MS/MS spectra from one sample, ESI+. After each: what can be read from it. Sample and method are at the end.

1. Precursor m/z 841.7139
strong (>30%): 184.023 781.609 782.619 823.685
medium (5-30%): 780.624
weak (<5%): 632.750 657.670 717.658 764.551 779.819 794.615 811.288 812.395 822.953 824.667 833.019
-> Ion formula C49H98N2O6P+; adduct and structure open. This scan alone may not settle the call. RT 24.3 min.

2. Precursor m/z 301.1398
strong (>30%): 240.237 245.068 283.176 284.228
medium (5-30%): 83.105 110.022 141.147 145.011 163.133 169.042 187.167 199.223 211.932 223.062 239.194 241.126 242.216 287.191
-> Ion formula probably C16H22NaO4+. This ion alone may not settle the call. Much of the strong signal is not assigned to this ion. RT 24.3 min.

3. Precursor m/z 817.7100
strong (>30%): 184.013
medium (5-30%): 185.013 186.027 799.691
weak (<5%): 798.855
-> Ion formula probably C47H98N2O6P+. This scan alone may not settle the call. Confidence 0.66. RT 24.3 min.

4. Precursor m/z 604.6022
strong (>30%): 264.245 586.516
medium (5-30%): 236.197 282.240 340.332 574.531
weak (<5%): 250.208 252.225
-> Ion formula C40H78NO2+; adduct and structure open. This scan alone may not settle the call. Much of the strong signal is not assigned to this ion. RT 24.4 min.

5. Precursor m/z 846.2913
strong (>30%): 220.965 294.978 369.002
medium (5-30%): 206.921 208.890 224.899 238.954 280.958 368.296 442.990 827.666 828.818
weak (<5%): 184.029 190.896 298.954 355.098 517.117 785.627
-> Reads as siloxane background ion. This scan alone may not settle the call. Confidence 0.93. RT 24.5 min.

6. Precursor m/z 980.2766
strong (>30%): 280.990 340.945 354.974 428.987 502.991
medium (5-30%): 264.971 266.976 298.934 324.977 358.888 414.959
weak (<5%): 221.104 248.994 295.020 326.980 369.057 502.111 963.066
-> Reads as siloxane background ion. This scan alone may not settle the call. Confidence 0.93. RT 24.5 min.

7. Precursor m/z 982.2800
strong (>30%): 281.004 281.999 282.975 340.942 355.068 [C18H13NO7+•] 356.036 429.037 [C9H17O19+] 430.033 431.029 [C12H15O17+] 503.026 504.043 505.027 [C21H13O15+]
medium (5-30%): 266.966 299.085 341.982 343.060 [C21H11O5+] 357.069 414.957
-> Ion formula probably C43H52NO25+. This scan alone may not settle the call. Confidence 0.73. RT 24.5 min.

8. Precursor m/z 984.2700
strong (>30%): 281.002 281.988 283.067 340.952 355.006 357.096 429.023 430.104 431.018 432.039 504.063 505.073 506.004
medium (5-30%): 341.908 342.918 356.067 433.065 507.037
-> Reads as siloxane background ion. This scan alone may not settle the call. Confidence 0.88. RT 24.5 min.

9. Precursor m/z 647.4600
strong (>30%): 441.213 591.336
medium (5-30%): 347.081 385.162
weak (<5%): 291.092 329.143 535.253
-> Ion formula probably C42H64O3P+. This scan alone may not settle the call. Much of the strong signal is not assigned to this ion. RT 24.5 min.

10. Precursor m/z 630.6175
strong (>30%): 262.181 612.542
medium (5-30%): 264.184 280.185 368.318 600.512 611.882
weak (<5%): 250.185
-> Ion formula probably C42H80NO2+. This scan alone may not settle the call. Much of the strong signal is not assigned to this ion. RT 24.5 min.

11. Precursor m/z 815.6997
strong (>30%): 184.015 [C7H7NO3P+] 797.716
medium (5-30%): 799.685
weak (<5%): 653.448 755.874 796.836 798.659
-> Ion formula probably C47H96N2O6P+. Confidence 0.66. RT 24.6 min.

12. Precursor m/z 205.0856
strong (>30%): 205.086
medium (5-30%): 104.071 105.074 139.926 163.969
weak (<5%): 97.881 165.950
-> Ion formula probably C12H13O3+. This scan alone may not settle the call. RT 24.6 min.

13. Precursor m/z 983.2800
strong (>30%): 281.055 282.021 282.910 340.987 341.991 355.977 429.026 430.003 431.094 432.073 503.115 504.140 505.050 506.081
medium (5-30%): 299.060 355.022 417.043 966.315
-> Ion formula probably C43H52NO25+. What was isolated is the M+1 isotope of that ion. Confidence 0.72. RT 24.7 min.

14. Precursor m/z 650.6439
strong (>30%): 284.295 [C18H38NO+] 632.634 [C42H82NO2+ (loss of H2O)]
medium (5-30%): 266.284 [C18H36N+] 302.305 [C18H40NO2+] 614.623 [C42H80NO+ (loss of 2 H2O)]
weak (<5%): 95.085 268.300 366.373 650.646 [C42H84NO3+ (precursor)]
-> A weak lead: Cer 42:1;O2, C42H83NO3, [M+H]+. Confidence 0.67. RT 24.7 min.

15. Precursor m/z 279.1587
strong (>30%): 149.023 [C8H5O3+]
-> C16H23O4+; most likely C16H22O4 as [M+H]+. No structure assigned. Confidence 0.81. RT 24.7 min.
Ranked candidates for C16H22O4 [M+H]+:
  Dibutyl phthalate, CCCCOC(=O)c1ccccc1C(=O)OCCCC, p=27%
  Octyl hydrogen phthalate, CCCCCCCCOC(=O)c1ccccc1C(=O)O, p=7%
  Diisobutyl phthalate, CC(C)COC(=O)c1ccccc1C(=O)OCC(C)C, p=7%
  other, p=59%

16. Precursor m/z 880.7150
strong (>30%): 183.955
medium (5-30%): 594.520 [C33H73NO5P+] 597.462 [C35H66O5P+] 598.503 820.595 821.615 861.679 862.691
weak (<5%): 579.563 589.360 599.488 623.481 697.587 [C42H82O5P+] 819.180 822.704 845.778 863.603
-> Ion formula probably C52H99NO7P+. This scan alone may not settle the call. Confidence 0.81. RT 24.8 min.

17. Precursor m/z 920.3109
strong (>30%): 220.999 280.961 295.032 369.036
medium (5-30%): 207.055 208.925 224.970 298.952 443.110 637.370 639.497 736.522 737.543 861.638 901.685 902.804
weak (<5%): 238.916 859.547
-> Reads as siloxane background ion. This scan alone may not settle the call. Confidence 0.93. RT 24.9 min.

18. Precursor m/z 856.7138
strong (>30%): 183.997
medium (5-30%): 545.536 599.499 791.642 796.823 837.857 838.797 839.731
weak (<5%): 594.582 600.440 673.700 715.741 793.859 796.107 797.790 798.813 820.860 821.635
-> Ion formula probably C50H99NO7P+. This scan alone may not settle the call. RT 25.0 min.

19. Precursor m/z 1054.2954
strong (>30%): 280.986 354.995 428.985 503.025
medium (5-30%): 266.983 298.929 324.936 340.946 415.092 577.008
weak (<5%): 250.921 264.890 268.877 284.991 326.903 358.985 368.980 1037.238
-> Reads as siloxane background ion. This scan alone may not settle the call. Confidence 0.93. RT 25.0 min.

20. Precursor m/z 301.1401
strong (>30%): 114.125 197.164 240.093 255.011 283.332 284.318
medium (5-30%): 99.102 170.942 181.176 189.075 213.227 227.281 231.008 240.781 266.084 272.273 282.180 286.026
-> Ion formula C16H22NaO4+; adduct and structure open. This ion alone may not settle the call. Much of the strong signal is not assigned to this ion. RT 25.1 min.

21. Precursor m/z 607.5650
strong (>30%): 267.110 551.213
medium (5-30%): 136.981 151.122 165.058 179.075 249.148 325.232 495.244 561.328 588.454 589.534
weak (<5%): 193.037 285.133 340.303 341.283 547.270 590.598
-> Ion formula C39H75O4+; adduct and structure open. This scan alone may not settle the call. Much of the strong signal is not assigned to this ion. RT 25.1 min.

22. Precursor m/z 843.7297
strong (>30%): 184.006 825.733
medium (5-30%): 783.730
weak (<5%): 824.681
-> Ion formula probably C49H100N2O6P+. This scan alone may not settle the call. RT 25.1 min.

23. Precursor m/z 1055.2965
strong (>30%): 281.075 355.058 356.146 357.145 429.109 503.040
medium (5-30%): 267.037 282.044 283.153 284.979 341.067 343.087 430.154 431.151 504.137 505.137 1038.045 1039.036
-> Reads as siloxane background ion. This scan alone may not settle the call. Confidence 0.93. RT 25.1 min.

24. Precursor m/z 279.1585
strong (>30%): 149.023 [C8H5O3+]
weak (<5%): 279.160 [C16H23O4+ (precursor)]
-> C16H23O4+; most likely C16H22O4 as [M+H]+. No structure assigned. Confidence 0.77. RT 25.2 min.
Ranked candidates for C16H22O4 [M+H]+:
  Dibutyl phthalate, CCCCOC(=O)c1ccccc1C(=O)OCCCC, p=27%
  Diisobutyl phthalate, CC(C)COC(=O)c1ccccc1C(=O)OCC(C)C, p=7%
  Octyl hydrogen phthalate, CCCCCCCCOC(=O)c1ccccc1C(=O)O, p=7%
  other, p=59%

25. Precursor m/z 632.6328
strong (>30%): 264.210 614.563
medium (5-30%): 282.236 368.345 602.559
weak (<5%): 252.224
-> Ion formula C42H82NO2+; adduct and structure open. This scan alone may not settle the call. Much of the strong signal is not assigned to this ion. RT 25.3 min.

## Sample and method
Organism or sample type: Homo sapiens
MS platform: LTQ Velos ETD
Preparation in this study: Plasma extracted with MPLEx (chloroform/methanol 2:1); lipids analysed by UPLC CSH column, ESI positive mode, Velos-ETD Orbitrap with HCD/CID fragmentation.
Material: blood plasma
Method: LC-MS/MS lipidomics, positive mode
Clinical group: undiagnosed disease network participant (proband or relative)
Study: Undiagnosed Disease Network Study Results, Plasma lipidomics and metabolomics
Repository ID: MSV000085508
